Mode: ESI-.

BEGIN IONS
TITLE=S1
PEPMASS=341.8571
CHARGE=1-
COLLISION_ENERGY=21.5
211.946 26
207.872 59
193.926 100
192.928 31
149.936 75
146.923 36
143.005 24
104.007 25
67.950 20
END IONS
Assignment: Reads as inorganic or metal-containing ion. (p = 0.80). RT 5.7 min.

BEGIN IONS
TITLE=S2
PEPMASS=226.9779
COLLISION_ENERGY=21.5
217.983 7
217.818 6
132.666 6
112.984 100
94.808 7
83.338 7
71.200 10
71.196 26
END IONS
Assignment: Reads as inorganic or metal-containing ion. A better scan would help confirm this. (p = 0.78). RT 5.8 min.

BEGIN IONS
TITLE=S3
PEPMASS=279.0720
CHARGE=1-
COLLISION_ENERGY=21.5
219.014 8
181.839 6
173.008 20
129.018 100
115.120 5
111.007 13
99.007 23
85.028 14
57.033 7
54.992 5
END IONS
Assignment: Ion formula C10H15O9-; adduct and structure open. RT 5.9 min.

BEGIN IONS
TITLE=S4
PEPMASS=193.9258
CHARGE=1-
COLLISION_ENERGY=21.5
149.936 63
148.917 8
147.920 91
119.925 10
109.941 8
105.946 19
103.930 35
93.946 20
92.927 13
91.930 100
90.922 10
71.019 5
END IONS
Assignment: Reads as inorganic or metal-containing ion. (p = 0.80). RT 5.8 min.

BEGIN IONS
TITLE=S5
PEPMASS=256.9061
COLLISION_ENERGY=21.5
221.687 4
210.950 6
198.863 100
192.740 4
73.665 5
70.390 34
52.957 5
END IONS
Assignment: Reads as inorganic or metal-containing ion. A better scan would help confirm this. (p = 0.78). RT 5.7 min.

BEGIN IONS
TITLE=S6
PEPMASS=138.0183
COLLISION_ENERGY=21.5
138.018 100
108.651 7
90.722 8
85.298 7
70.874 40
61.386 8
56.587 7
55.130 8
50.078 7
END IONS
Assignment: Reads as inorganic or metal-containing ion. A better scan would help confirm this. (p = 0.78). RT 5.8 min.

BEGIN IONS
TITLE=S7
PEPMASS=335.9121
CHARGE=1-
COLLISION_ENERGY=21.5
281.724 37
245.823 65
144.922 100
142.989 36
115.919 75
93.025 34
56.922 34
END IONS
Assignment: Reads as inorganic or metal-containing ion. A better scan would help confirm this. (p = 0.78). RT 5.8 min.

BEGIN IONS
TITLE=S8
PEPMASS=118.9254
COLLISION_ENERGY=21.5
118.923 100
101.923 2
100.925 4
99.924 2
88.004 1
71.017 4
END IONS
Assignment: Reads as inorganic or metal-containing ion. (p = 0.80). RT 5.8 min.

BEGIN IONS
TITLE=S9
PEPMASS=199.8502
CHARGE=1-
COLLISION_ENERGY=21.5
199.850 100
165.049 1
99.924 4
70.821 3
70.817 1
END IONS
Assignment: Reads as inorganic or metal-containing ion. A better scan would help confirm this. (p = 0.78). RT 5.8 min.

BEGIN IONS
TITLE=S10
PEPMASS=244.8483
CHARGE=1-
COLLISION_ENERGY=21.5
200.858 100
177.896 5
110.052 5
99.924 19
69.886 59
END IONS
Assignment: Reads as inorganic or metal-containing ion. (p = 0.65). RT 5.9 min.

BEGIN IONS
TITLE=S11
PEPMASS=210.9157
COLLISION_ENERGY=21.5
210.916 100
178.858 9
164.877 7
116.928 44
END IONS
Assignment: Reads as inorganic or metal-containing ion. A better scan would help confirm this. (p = 0.78). RT 5.7 min.

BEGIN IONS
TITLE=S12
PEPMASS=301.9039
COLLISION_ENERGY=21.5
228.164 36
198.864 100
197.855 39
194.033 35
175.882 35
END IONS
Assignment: Reads as inorganic or metal-containing ion. (p = 0.65). RT 5.7 min.

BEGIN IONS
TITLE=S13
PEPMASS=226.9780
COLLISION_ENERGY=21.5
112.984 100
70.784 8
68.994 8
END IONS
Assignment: Reads as inorganic or metal-containing ion. A better scan would help confirm this. (p = 0.78). RT 5.9 min.

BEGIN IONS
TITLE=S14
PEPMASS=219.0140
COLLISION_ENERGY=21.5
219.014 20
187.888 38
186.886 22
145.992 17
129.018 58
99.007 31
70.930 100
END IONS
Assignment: Tentative composition C7H7O8-. Possibly formed in the source. RT 5.9 min.

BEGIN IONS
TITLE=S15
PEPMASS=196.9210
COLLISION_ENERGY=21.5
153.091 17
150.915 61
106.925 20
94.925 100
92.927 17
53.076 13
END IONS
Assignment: Reads as inorganic or metal-containing ion. A better scan would help confirm this. (p = 0.78). RT 5.8 min.

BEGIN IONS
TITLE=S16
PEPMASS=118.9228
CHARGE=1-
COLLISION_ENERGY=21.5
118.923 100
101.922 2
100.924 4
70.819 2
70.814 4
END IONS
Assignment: Reads as inorganic or metal-containing ion. A better scan would help confirm this. (p = 0.78). RT 5.9 min.

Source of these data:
Species: Solanum lycopersicum
Acquired on: Thermo Q Exactive Plus Orbitrap
Material: roots
Method: C30 reversed phase, negative mode
Extract: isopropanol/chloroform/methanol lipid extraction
Treatment: hypoxia (48 h waterlogging)
Strain: Moneymaker
Run details: chromatography: Reversed phase; Thermo Accucore C30 (150 x 2.1mm,2.6um)
Dataset: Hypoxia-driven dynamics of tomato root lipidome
